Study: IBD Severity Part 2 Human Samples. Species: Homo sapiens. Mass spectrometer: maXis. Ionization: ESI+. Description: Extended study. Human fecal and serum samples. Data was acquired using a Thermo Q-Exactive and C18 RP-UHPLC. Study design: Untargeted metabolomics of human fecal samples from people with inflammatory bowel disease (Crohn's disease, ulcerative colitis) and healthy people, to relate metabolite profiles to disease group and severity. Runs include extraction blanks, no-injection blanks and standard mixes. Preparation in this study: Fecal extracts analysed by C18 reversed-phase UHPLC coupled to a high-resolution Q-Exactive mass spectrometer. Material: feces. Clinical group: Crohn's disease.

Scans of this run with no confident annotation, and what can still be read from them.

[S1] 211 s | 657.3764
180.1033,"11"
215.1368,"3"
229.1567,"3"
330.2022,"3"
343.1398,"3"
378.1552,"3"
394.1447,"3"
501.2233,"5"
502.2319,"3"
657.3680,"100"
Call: Ion formula probably C28H58NaO15+. Another ion of the same compound would help confirm this.

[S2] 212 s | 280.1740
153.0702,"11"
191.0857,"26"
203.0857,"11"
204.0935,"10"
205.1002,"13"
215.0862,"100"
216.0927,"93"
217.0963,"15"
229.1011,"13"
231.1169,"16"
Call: Ion formula probably C19H22NO+. Another ion of the same compound would help confirm this. (p = 0.54).
Peak formulas, by exact mass: 153.0702 C12H9+ loss of C7H13NO; 191.0857 C15H11+ loss of C4H11NO; 203.0857 C16H11+ loss of C3H11NO; 205.1002 C16H13+ loss of C3H9NO; 231.1169 C18H15+ loss of CH7NO

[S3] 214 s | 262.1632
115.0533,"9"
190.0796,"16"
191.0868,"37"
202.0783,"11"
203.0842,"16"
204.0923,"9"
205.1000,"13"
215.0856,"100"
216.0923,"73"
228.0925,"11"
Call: Ion formula C19H20N+; adduct and structure open.

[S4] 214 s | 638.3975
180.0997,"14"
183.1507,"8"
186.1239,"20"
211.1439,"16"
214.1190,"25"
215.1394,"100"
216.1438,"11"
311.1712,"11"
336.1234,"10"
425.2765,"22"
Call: Likely formula C30H51N7O8 ([M+H]+, ion C30H52N7O8+). A better scan would help confirm this. (p = 0.74).
Peak formulas, by exact mass: 186.1239 C8H16N3O2+; 211.1439 C11H19N2O2+

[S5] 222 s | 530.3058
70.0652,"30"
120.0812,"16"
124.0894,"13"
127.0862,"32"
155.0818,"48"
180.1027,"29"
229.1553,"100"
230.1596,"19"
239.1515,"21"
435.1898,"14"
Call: Ion formula probably C27H40N5O6+. A better scan would help confirm this. (p = 0.56).
Structure candidates for C27H39N5O6 [M+H]+, most likely first: 27% CCC(C)C(NC(=O)C1CCCN1C(=O)C(Cc1ccccc1)NC(=O)C1CCCN1C(=O)CN)C(=O)O; 11% CC(C)CC(NC(=O)C1CCCN1C(=O)C(Cc1ccccc1)NC(=O)C1CCCN1C(=O)CN)C(=O)O; 62% not listed
Peak formulas, by exact mass: 70.0652 C4H8N+; 120.0812 C8H10N+; 127.0862 C6H11N2O+; 155.0818 C7H11N2O2+; 180.1027 C10H14NO2+

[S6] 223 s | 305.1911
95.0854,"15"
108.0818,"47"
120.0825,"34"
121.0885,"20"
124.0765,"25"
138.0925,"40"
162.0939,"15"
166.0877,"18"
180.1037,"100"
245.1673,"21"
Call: Ion formula probably C17H25N2O3+.

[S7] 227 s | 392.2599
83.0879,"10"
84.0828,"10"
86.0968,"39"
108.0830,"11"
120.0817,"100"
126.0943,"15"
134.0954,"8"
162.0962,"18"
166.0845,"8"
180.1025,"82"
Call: Likely formula C21H33N3O4 ([M+H]+, ion C21H34N3O4+). A better scan would help confirm this. (p = 0.79).
Peak formulas, by exact mass: 86.0968 C5H12N+; 120.0817 C8H10N+; 134.0954 C9H12N+; 166.0845 C9H12NO2+; 180.1025 C10H14NO2+

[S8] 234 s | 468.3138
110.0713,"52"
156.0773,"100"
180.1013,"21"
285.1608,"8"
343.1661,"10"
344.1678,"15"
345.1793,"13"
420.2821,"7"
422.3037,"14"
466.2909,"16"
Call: Ion formula probably C24H42N3O6+. A better scan would help confirm this. (p = 0.70).
Peak formulas, by exact mass: 110.0713 C5H8N3+; 180.1013 C10H14NO2+; 420.2821 C23H38N3O4+ loss of CH4O2; 422.3037 C23H40N3O4+ loss of CH2O2

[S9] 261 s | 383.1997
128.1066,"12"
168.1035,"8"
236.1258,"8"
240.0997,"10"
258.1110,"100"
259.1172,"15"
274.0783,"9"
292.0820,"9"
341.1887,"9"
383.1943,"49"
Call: Likely formula C20H28N2O4 ([M+Na]+, ion C20H28N2NaO4+). Another ion of the same compound would help confirm this. (p = 0.88).
Peak formulas, by exact mass: 128.1066 C7H14NO+; 383.1943 C20H28N2NaO4+ precursor

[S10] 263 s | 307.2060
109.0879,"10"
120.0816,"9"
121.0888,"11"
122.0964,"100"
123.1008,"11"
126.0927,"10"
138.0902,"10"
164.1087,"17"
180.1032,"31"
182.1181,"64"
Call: Ion formula probably C17H27N2O3+. (p = 0.51).
Peak formulas, by exact mass: 120.0816 C8H10N+ loss of C9H17NO3; 122.0964 C8H12N+ loss of C9H15NO3; 138.0902 C8H12NO+ loss of C9H15NO2; 182.1181 C10H16NO2+ loss of C7H11NO

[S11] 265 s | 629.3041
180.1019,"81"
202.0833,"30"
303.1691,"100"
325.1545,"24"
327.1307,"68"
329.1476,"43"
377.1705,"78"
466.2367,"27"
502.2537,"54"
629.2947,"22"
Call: Likely formula C33H42N4O7 ([M+Na]+, ion C33H42N4NaO7+). Class: Tetrapyrroles and derivatives. Another ion of the same compound would help confirm this. (p = 0.81).
Peak formulas, by exact mass: 180.1019 C10H14NO2+; 629.2947 C33H42N4NaO7+ precursor

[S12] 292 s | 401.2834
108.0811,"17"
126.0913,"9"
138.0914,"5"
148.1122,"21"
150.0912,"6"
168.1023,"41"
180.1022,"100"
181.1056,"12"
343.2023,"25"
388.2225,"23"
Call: Ion formula probably C22H38N2NaO3+. Another ion of the same compound would help confirm this. (p = 0.53).
Peak formulas, by exact mass: 108.0811 C7H10N+; 126.0913 C7H12NO+; 138.0914 C8H12NO+; 148.1122 C10H14N+; 150.0912 C9H12NO+; 168.1023 C9H14NO2+; 180.1022 C10H14NO2+

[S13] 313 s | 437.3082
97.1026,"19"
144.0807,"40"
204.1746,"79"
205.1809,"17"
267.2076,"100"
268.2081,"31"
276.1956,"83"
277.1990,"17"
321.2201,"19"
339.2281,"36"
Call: Likely formula C24H40N2O5 ([M+H]+, ion C24H41N2O5+). (p = 0.80).
Peak formulas, by exact mass: 144.0807 C10H10N+; 204.1746 C14H22N+; 267.2076 C15H27N2O2+ loss of C9H14O3; 276.1956 C17H26NO2+ loss of C7H15NO3; 321.2201 C23H29O+ loss of CH12N2O4

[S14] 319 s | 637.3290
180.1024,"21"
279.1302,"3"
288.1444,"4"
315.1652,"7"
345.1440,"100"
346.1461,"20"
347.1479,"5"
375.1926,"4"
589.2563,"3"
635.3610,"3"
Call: Ion formula probably C34H45N4O8+. (p = 0.64).
Peak formulas, by exact mass: 180.1024 C10H14NO2+

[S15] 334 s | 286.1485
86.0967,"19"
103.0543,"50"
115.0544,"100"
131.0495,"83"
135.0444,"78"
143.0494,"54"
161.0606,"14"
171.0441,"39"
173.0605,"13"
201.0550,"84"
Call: Likely Piperine, O=C(C=CC=Cc1ccc2c(c1)OCO2)N1CCCCC1 (C17H19NO3, [M+H]+). Class: Benzodioxoles. (p = 0.89).
Structure candidates for C17H19NO3 [M+H]+, most likely first: 89% Piperine, O=C(C=CC=Cc1ccc2c(c1)OCO2)N1CCCCC1; 11% not listed
Peak formulas, by exact mass: 86.0967 C5H12N+ from *N1CCCCC1; 103.0543 C8H7+ loss of C9H13NO3; 115.0544 C9H7+ loss of C8H13NO3; 131.0495 C9H7O+ loss of C8H13NO2; 135.0444 C8H7O2+ loss of C9H13NO; 143.0494 C10H7O+ loss of C7H13NO2; 161.0606 C10H9O2+ loss of C7H11NO; 171.0441 C11H7O2+ loss of C6H13NO; 173.0605 C11H9O2+ from *C=CC=Cc1ccc2c(c1)OCO2; 201.0550 C12H9O3+ from *C(=O)C=CC=Cc1ccc2c(c1)OCO2

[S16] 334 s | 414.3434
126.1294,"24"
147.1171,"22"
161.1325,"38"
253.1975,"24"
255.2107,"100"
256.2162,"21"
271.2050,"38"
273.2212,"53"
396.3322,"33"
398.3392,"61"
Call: Tentatively Solasodine, CC1CCC2(NC1)OC1CC3C4CC=C5CC(O)CCC5(C)C4CCC3(C)C1C2C (C27H43NO2, [M+H]+). Class: Steroids and steroid derivatives. (p = 0.58).
Structure candidates for C27H43NO2 [M+H]+, most likely first: 58% Solasodine, CC1CCC2(NC1)OC1CC3C4CC=C5CC(O)CCC5(C)C4CCC3(C)C1C2C; 3% CC1CCC2(NC1)OC1CC3C4CCC5CCC=C(O)C5(C)C4CCC3(C)C1C2C; 39% not listed
Peak formulas, by exact mass: 147.1171 C11H15+; 161.1325 C12H17+; 255.2107 C19H27+ loss of C8H17NO2; 271.2050 C19H27O+ loss of C8H17NO; 273.2212 C19H29O+ loss of C8H15NO

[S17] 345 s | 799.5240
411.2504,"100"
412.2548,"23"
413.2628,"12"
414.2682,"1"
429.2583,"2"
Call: Ion formula C48H72NaO8+; adduct and structure open. A better scan would help confirm this. (p = 0.93).
Structure candidates for C24H36O4 [2M+Na]+, most likely first: 30% 3,12-Diketocholanic acid, CC(CCC(=O)O)C1CCC2C3CCC4CC(=O)CCC4(C)C3CC(=O)C12C; 6% 3,6-Diketocholanic acid, CC(CCC(=O)O)C1CCC2C3CC(=O)C4CC(=O)CCC4(C)C3CCC12C; 3% 7,12-Dioxo-5beta-cholan-24-oic acid, CC(CCC(=O)O)C1CCC2C3C(=O)CC4CCCCC4(C)C3CC(=O)C12C; 61% not listed

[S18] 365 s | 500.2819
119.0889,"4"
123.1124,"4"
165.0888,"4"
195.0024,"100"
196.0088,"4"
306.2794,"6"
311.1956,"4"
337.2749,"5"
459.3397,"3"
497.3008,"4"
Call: Ion formula probably C23H44NNaO7P+. A better scan would help confirm this. (p = 0.71).
Structure candidates for C23H44NO7P [M+Na]+, most likely first: 35% GP-NAE 18:2, CCCCCC=CCC=CCCCCCCCC(=O)NCCOP(=O)(O)OCC(O)CO; 3% CCCCCC=CCC=CCCCCCCCC(=O)C(CN)OP(=O)(O)OCC(O)CO; 62% not listed
Peak formulas, by exact mass: 306.2794 C20H36NO+ loss of C3H8NaO6P; 337.2749 C21H37O3+ loss of C2H7NNaO4P

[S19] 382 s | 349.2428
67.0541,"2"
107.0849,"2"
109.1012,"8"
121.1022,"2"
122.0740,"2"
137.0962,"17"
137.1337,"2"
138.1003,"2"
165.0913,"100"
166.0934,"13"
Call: Tentatively 7'-Carboxy-alpha-chromanol, Cc1c(C)c2c(c(C)c1O)CCC(C)(CCCC(C)CCC(=O)O)O2 (C21H32O4, [M+H]+). (p = 0.66).
Structure candidates for C21H32O4 [M+H]+, most likely first: 66% 7'-Carboxy-alpha-chromanol, Cc1c(C)c2c(c(C)c1O)CCC(C)(CCCC(C)CCC(=O)O)O2; 34% not listed
Peak formulas, by exact mass: 109.1012 C8H13+; 137.0962 C9H13O+; 165.0913 C10H13O2+ loss of C11H20O2

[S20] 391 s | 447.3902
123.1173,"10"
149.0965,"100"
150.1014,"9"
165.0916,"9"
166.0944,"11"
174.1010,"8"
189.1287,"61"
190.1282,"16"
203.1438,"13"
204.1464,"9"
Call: Likely formula C29H50O3 ([M+H]+, ion C29H51O3+). (p = 0.73).
Structure candidates for C29H50O3 [M+H]+, most likely first: 21% Tocopherylquinone, CC1=C(C)C(=O)C(CCC(C)(O)CCCC(C)CCCC(C)CCCC(C)C)=C(C)C1=O; 15% 13-hydroxy-alpha-tocopherol, Cc1c(C)c2c(c(C)c1O)CCC(C)(CCCC(C)CCCC(C)CCCC(C)CO)O2; 13% Cc1c(C)c2c(c(C)c1O)CCC(C)(CCCC(C)CCCC(C)CCCC(C)(C)O)O2; 6% Cc1c(C)c2c(c(C)c1O)CCC(C)(CCCC(C)CCCC(C)CCC(O)C(C)C)O2; 45% not listed
Peak formulas, by exact mass: 123.1173 C9H15+; 149.0965 C10H13O+; 165.0916 C10H13O2+; 203.1438 C14H19O+

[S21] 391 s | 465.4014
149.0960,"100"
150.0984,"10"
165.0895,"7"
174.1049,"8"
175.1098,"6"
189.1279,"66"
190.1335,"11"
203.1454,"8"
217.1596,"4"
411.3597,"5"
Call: Likely formula C29H52O4 ([M+H]+, ion C29H53O4+). (p = 0.76).
Peak formulas, by exact mass: 149.0960 C10H13O+; 165.0895 C10H13O2+; 175.1098 C12H15O+; 189.1279 C13H17O+; 217.1596 C15H21O+; 411.3597 C29H47O+ loss of 3 H2O

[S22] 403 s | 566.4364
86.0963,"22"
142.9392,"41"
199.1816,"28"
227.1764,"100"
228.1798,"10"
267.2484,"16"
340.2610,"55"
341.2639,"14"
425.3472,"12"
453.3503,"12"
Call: Tentatively Viscumamide, CCC(C)C1NC(=O)C(CC(C)C)NC(=O)C(C(C)CC)NC(=O)C(CC(C)C)NC(=O)C(CC(C)C)NC1=O or a related isomer (C30H55N5O5, [M+H]+). Class: Carboxylic acids and derivatives. (p = 0.51).
Structure candidates for C30H55N5O5 [M+H]+, most likely first: 19% CC(C)CC1NC(=O)C(CC(C)C)NC(=O)C(CC(C)C)NC(=O)C(CC(C)C)NC(=O)C(CC(C)C)NC1=O; 13% Viscumamide, CCC(C)C1NC(=O)C(CC(C)C)NC(=O)C(C(C)CC)NC(=O)C(CC(C)C)NC(=O)C(CC(C)C)NC1=O; 7% Clavatustide C, CCC(C)C1NC(=O)C(CC(C)C)NC(=O)C(CC(C)C)NC(=O)C(CC(C)C)NC(=O)C(C(C)CC)NC1=O; 7% Cyclo-(L-Ile-Leu-Leu-Leu-Leu), CCC(C)C1NC(=O)C(CC(C)C)NC(=O)C(CC(C)C)NC(=O)C(CC(C)C)NC(=O)C(CC(C)C)NC1=O; 54% not listed
Peak formulas, by exact mass: 86.0963 C5H12N+; 199.1816 C11H23N2O+; 340.2610 C18H34N3O3+

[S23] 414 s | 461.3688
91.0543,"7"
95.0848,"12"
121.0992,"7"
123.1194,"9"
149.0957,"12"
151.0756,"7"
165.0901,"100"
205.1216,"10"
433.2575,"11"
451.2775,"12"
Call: Tentatively 13'-carboxy-alpha-tocopherol, Cc1c(C)c2c(c(C)c1O)CCC(C)(CCCC(C)CCCC(C)CCCC(C)C(=O)O)O2 or a related isomer (C29H48O4, [M+H]+). Class: Prenol lipids. (p = 0.51).
Structure candidates for C29H48O4 [M+H]+, most likely first: 19% 13'-carboxy-alpha-tocopherol, Cc1c(C)c2c(c(C)c1O)CCC(C)(CCCC(C)CCCC(C)CCCC(C)C(=O)O)O2; 4% CCCC(Oc1c(C)c(C)c2c(c1C)CCC(C)(CCCC(C)CCCC(C)C)O2)C(=O)O; 3% Cc1c(C)c2c(c(C)c1O)CCC(C)(CCCC(C)CCCC(CCCC(C)C)C(=O)O)O2 (in silico); 74% not listed
Peak formulas, by exact mass: 91.0543 C7H7+; 95.0848 C7H11+; 121.0992 C9H13+; 149.0957 C10H13O+; 151.0756 C9H11O2+; 165.0901 C10H13O2+; 205.1216 C13H17O2+

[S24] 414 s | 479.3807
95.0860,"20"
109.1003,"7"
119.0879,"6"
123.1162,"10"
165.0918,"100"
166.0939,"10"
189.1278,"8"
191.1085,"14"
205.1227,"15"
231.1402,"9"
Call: Ion formula probably C29H51O5+. Another ion of the same compound would help confirm this. (p = 0.84).
Peak formulas, by exact mass: 95.0860 C7H11+; 109.1003 C8H13+; 123.1162 C9H15+; 165.0918 C10H13O2+; 189.1278 C13H17O+; 205.1227 C13H17O2+

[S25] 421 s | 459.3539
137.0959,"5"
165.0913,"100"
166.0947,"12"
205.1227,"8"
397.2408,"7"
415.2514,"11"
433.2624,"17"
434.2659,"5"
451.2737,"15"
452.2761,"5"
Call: Ion formula probably C29H47O4+. A better scan would help confirm this. (p = 0.67).
Peak formulas, by exact mass: 137.0959 C9H13O+; 165.0913 C10H13O2+; 205.1227 C13H17O2+

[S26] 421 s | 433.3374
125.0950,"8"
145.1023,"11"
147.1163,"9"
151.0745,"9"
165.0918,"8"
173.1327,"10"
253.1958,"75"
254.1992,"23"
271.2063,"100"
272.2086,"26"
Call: Tentatively Gitogenin, CC1CCC2(OC1)OC1CC3C4CCC5CC(O)C(O)CC5(C)C4CCC3(C)C1C2C or a related isomer (C27H44O4, [M+H]+). Much of the strong signal is not assigned to this ion.

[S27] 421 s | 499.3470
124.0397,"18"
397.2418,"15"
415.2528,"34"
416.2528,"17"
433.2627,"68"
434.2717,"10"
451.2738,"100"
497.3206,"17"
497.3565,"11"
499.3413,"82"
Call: Ion formula probably C29H48NaO5+. A better scan would help confirm this. Much of the strong signal is not assigned to this ion.

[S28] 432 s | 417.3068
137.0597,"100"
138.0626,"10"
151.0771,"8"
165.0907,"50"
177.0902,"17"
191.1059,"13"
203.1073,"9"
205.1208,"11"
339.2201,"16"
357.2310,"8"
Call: Ion formula probably C26H41O4+. (p = 0.76).
Peak formulas, by exact mass: 137.0597 C8H9O2+; 165.0907 C10H13O2+; 177.0902 C11H13O2+; 191.1059 C12H15O2+; 203.1073 C13H15O2+; 205.1208 C13H17O2+

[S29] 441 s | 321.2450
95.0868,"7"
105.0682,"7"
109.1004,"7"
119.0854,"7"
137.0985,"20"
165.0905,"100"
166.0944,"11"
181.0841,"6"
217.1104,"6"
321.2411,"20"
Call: Ion formula probably C20H33O3+. (p = 0.56).
Peak formulas, by exact mass: 95.0868 C7H11+; 105.0682 C8H9+; 109.1004 C8H13+; 119.0854 C9H11+; 165.0905 C10H13O2+ loss of C10H20O; 181.0841 C10H13O3+ loss of C10H20; 321.2411 C20H33O3+ precursor

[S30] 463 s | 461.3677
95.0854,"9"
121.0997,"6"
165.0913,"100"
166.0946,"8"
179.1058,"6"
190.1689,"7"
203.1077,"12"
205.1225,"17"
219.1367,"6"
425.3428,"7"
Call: Tentatively 13'-carboxy-alpha-tocopherol, Cc1c(C)c2c(c(C)c1O)CCC(C)(CCCC(C)CCCC(C)CCCC(C)C(=O)O)O2 or a related isomer (C29H48O4, [M+H]+). Class: Prenol lipids. (p = 0.51).
Structure candidates for C29H48O4 [M+H]+, most likely first: 20% 13'-carboxy-alpha-tocopherol, Cc1c(C)c2c(c(C)c1O)CCC(C)(CCCC(C)CCCC(C)CCCC(C)C(=O)O)O2; 4% CCCC(Oc1c(C)c(C)c2c(c1C)CCC(C)(CCCC(C)CCCC(C)C)O2)C(=O)O; 3% Cc1c(C)c2c(c(C)c1O)CCC(C)(CCCC(C)CCCC(CCCC(C)C)C(=O)O)O2 (in silico); 73% not listed
Peak formulas, by exact mass: 95.0854 C7H11+; 121.0997 C9H13+; 165.0913 C10H13O2+; 179.1058 C11H15O2+; 203.1077 C13H15O2+; 205.1225 C13H17O2+; 219.1367 C14H19O2+; 425.3428 C29H45O2+ loss of 2 H2O

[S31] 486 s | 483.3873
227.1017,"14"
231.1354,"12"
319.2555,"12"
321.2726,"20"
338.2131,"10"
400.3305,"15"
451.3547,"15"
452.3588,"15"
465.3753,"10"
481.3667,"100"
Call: Ion formula probably C30H52NaO3+. A better scan would help confirm this.

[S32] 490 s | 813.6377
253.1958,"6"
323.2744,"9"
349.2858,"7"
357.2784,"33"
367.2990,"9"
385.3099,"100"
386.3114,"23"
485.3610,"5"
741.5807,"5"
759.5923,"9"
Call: Ion formula probably C50H85O8+. Class: Steroids and steroid derivatives. (p = 0.67).
Peak formulas, by exact mass: 253.1958 C19H25+; 323.2744 C24H35+; 349.2858 C26H37+; 357.2784 C24H37O2+; 367.2990 C26H39O+; 385.3099 C26H41O2+; 485.3610 C31H49O4+; 741.5807 C50H77O4+ loss of H8O4; 759.5923 C50H79O5+ loss of 3 H2O

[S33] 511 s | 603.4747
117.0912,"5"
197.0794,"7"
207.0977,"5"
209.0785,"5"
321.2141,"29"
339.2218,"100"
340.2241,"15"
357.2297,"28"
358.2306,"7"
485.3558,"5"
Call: Ion formula probably C36H68KO4+. Another ion of the same compound would help confirm this. Much of the strong signal is not assigned to this ion.

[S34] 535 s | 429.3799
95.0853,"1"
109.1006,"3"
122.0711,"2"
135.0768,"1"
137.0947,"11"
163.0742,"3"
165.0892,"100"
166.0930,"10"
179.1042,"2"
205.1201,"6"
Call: Likely formula C29H48O2 ([M+H]+, ion C29H49O2+). Class: Prenol lipids. (p = 0.85).
Structure candidates for C29H48O2 [M+H]+, most likely first: 19% Cc1c(C)c2c(c(C)c1O)CCC(C)(C=CCC(C)CCCC(C)CCCC(C)C)O2; 5% Cc1c(C)c2c(c(C)c1O)CCC(C)(CCCC(C)CCCC(C)CCC1CC1C)O2; 4% C=C(C)C(CCC(C)CCCC(C)C)CCC1(C)CCc2c(C)c(O)c(C)c(C)c2O1; 3% CCCCCCCCCCCCCC=CCC1(C)CCc2c(C)c(O)c(C)c(C)c2O1; 69% not listed
Peak formulas, by exact mass: 137.0947 C9H13O+; 165.0892 C10H13O2+; 205.1201 C13H17O2+

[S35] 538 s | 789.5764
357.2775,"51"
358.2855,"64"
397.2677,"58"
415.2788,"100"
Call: Tentatively CC(CCC(=O)OC1CCC2(C)C(CCC3C2CC(O)C2(C)C(C(C)CCC(=O)O)CCC32)C1)C1CCC2C3CCC4CC(O)CCC4(C)C3CC(O)C12C or a related isomer (C48H78O7, [M+Na]+). Class: Steroids and steroid derivatives. Another ion of the same compound would help confirm this. (p = 0.51)

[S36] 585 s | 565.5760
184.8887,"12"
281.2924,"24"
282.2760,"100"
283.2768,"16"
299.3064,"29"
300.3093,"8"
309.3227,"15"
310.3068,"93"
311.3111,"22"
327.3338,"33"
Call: [M+H]+ of C36H72N2O2; probably N-[2-(hexadecanoylamino)ethyl]octadecanamide, CCCCCCCCCCCCCCCCCC(=O)NCCNC(=O)CCCCCCCCCCCCCCC or a near isomer. Class: Fatty Acyls. (p = 0.73).
Structure candidates for C36H72N2O2 [M+H]+, most likely first: 73% N-[2-(hexadecanoylamino)ethyl]octadecanamide, CCCCCCCCCCCCCCCCCC(=O)NCCNC(=O)CCCCCCCCCCCCCCC; 27% not listed
Peak formulas, by exact mass: 281.2924 C18H37N2+; 282.2760 C18H36NO+; 299.3064 C18H39N2O+; 309.3227 C20H41N2+; 310.3068 C20H40NO+; 327.3338 C20H43N2O+
